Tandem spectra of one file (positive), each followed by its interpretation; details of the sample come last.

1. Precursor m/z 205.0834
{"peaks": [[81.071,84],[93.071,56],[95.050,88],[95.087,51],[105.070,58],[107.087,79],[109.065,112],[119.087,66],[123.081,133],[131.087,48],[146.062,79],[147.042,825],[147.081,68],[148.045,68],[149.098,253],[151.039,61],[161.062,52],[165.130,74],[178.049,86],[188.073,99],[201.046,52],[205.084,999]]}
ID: Ion formula probably C10H14NaO3+. A better scan would help confirm this. (p = 0.88). Elutes at 93 s.
Fragment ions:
  81.071 C6H9+ (loss of C4H5NaO3)
  95.050 C6H7O+ (loss of C4H7NaO2)
  105.070 C8H9+ (loss of C2H5NaO3)
  109.065 C7H9O+ (loss of C3H5NaO2)
  147.042 C7H8NaO2+ (loss of C3H6O)
  147.081 C10H11O+ (loss of H3NaO2)
  205.084 C10H14NaO3+ precursor

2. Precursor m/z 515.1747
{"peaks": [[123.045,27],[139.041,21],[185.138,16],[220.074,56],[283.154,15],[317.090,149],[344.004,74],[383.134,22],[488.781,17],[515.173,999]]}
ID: Ion formula probably C21H32NaO13+. A better scan would help confirm this. Elutes at 97 s.

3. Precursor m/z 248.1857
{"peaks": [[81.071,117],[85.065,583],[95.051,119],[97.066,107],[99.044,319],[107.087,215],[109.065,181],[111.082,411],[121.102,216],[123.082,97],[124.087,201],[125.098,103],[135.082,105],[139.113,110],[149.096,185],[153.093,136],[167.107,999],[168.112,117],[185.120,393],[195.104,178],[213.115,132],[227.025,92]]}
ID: C12H26NO4+; most likely C12H22O4 as [M+NH4]+. No structure assigned. A better scan would help confirm this. (p = 0.86). Elutes at 91 s.
Fragment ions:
  85.065 C5H9O+ (loss of C7H17NO3)
  99.044 C5H7O2+ (loss of C7H19NO2)
  109.065 C7H9O+ (loss of C5H17NO3)
  167.107 C10H15O2+ (loss of C2H11NO2)

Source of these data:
Listed for the study as a whole: Homo sapiens, environmental samples
MS platform: Orbitrap (Q-Exactive)
Preparation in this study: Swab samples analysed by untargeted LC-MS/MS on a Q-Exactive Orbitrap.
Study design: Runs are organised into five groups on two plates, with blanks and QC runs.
Material: swab
Accession: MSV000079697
